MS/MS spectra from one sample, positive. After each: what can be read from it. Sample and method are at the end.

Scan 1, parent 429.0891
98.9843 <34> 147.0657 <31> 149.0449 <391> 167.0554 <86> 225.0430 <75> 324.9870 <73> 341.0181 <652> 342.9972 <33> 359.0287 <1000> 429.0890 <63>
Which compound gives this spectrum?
Likely siloxane background ion. Estimated probability 0.95. tR 27.3 min.

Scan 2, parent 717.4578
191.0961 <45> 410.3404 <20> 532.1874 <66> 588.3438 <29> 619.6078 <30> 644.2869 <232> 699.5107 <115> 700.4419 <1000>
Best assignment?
Best ion formula, uncertain: C42H61N4O6+. A better scan would help confirm this. tR 27.6 min.

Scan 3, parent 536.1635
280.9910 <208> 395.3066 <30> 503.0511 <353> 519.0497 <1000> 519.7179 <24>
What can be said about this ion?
Likely siloxane background ion. A better scan would help confirm this. Estimated probability 0.93. tR 27.5 min.

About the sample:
Species: Mus musculus
Instrument: LTQ Orbitrap Velos
Material: lung
Time: 2 days
Method: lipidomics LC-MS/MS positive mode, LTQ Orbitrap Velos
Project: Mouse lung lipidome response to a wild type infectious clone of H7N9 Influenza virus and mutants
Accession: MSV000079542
